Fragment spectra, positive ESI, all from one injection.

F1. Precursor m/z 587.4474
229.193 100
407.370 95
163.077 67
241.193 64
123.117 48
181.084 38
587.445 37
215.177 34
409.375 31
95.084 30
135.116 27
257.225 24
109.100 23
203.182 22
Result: Low-mass fragments fit 109.100 C8H13+. Observed at 1115 s.

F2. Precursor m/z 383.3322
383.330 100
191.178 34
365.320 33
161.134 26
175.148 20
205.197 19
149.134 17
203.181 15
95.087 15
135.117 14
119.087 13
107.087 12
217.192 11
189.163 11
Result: The ion is C27H43O+. A better scan would help confirm this. Observed at 1100 s.

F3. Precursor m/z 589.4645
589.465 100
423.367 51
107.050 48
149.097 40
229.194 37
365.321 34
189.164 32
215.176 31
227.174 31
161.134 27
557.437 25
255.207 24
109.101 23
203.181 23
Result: Tentative composition C40H61O3+. A better scan would help confirm this. Observed at 1100 s.

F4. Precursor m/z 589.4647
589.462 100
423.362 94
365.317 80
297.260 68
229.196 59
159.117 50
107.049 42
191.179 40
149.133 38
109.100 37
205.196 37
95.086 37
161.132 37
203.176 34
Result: Low-mass fragments fit 159.117 C12H15+, 109.100 C8H13+, 95.086 C7H11+. Observed at 1111 s.

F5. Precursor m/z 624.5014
441.373 100 C30H49O2+
407.367 69 C30H47+
325.289 37 C24H37+
442.376 19
203.179 15
191.179 14
408.370 11
229.195 10 C17H25+
109.101 9 C8H13+
217.195 8 C16H25+
189.163 7
205.195 7 C15H25+
299.273 7 C22H35+
121.101 6
Result: Ion C40H66NO4+, likely [M+NH4]+ of C40H62O4; structure open. Confidence 0.85. Observed at 1106 s.

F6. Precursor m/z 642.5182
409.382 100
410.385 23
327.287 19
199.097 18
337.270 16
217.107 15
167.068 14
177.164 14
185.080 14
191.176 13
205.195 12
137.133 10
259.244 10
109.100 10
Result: Low-mass fragments fit 137.133 C10H17+. Observed at 1094 s.

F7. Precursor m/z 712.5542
441.374 100 C30H49O2+
407.366 28 C30H47+
442.377 22
325.289 20 C24H37+
712.558 17 precursor
203.180 12
677.517 10 C44H69O5+
229.196 8 C17H25+
191.179 8
205.194 7 C15H25+
408.370 6
161.132 6
217.197 6
109.100 5
Result: Tentatively C=C(C)C1CCC2(CCC(=O)OC3CCCC3)CCC3(C)C(CCC4C5(C)CCC(OC(=O)CC(C)(C)CC(=O)O)C(C)(C)C5CCC43C)C12 or a related isomer (C44H70O6, [M+NH4]+). Confidence 0.51. Observed at 1091 s.

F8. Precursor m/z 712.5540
441.372 100 C30H49O2+
442.375 37
191.181 22
203.179 15
135.118 11
149.131 11
407.369 11 C30H47+
161.132 10
109.102 9 C8H13+
423.362 9 C30H47O+
205.194 8 C15H25+
325.289 8 C24H37+
177.165 7
147.118 7
Result: Tentatively C=C(C)C1CCC2(CCC(=O)OC3CCCC3)CCC3(C)C(CCC4C5(C)CCC(OC(=O)CC(C)(C)CC(=O)O)C(C)(C)C5CCC43C)C12 or a related isomer (C44H70O6, [M+NH4]+). Confidence 0.51. Observed at 1097 s.

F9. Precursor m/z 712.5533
441.373 100 C30H49O2+
442.377 32
407.367 18 C30H47+
191.179 13
203.179 12
325.288 12 C24H37+
135.117 10
149.133 9
109.100 9 C8H13+
408.372 7
161.133 7
205.192 6
107.085 6 C8H11+
123.116 6
Result: Tentatively C=C(C)C1CCC2(CCC(=O)OC3CCCC3)CCC3(C)C(CCC4C5(C)CCC(OC(=O)CC(C)(C)CC(=O)O)C(C)(C)C5CCC43C)C12 or a related isomer (C44H70O6, [M+NH4]+). Confidence 0.51. Observed at 1095 s.

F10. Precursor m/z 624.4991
407.367 100 C30H47+
203.179 56
441.371 53 C30H49O2+
199.096 52 C10H15O4+
409.383 37 C30H49+
325.288 36 C24H37+
109.101 30 C8H13+
217.194 25 C16H25+
229.194 24 C17H25+
177.163 23 C13H21+
149.132 21
408.370 19
161.132 19
135.117 19
Result: Ion C40H66NO4+, likely [M+NH4]+ of C40H62O4; structure open. Confidence 0.85. Observed at 1091 s.

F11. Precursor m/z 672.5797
341.305 100 C21H41O3+
337.273 71 C21H37O3+
495.404 59
603.536 29
263.237 26 C18H31O+
342.308 14
245.226 13 C18H29+
496.408 12
338.275 7
604.539 7
109.101 7 C8H13+
353.267 7 C21H37O4+
359.314 5 C21H43O4+
481.386 5
Result: Tentative composition C39H78NO7+. Observed at 1109 s.

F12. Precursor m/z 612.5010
409.382 100 C30H49+
410.386 48
203.178 27
191.178 21
187.096 19 C9H15O4+
219.212 18 C16H27+
205.195 17 C15H25+
247.241 16 C18H31+
149.133 14
411.384 13
169.083 13
95.085 13 C7H11+
163.147 13
177.164 13 C13H21+
Result: Ion C39H66NO4+, likely [M+NH4]+ of C39H62O4; structure open. Confidence 0.84. Observed at 1106 s.

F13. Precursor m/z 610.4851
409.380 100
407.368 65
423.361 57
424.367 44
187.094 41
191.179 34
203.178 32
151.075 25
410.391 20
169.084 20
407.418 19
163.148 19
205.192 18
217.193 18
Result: Tentative composition C39H64NO4+. Observed at 1088 s.

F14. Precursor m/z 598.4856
409.384 100 C30H49+
410.386 20
231.210 15 C17H27+
177.163 10 C13H21+
259.242 10 C19H31+
598.482 9 precursor
173.080 8 C8H13O4+
205.195 6 C15H25+
191.179 5
137.132 5 C10H17+
271.240 4 C20H31+
203.180 4
155.071 3
149.132 3
Result: Ion C38H64NO4+, likely [M+NH4]+ of C38H60O4; structure open. Confidence 0.89. Observed at 1098 s.

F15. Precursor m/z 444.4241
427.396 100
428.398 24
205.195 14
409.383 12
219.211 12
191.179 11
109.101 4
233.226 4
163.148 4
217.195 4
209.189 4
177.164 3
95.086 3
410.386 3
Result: Tentative composition C30H54NO+. A better scan would help confirm this. Observed at 1098 s.

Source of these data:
Source given for the study: eudicotyledons
MS platform: Maxis II q-TOF
Preparation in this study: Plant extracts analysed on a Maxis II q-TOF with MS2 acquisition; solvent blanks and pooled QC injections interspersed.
Dataset: Various plant parts
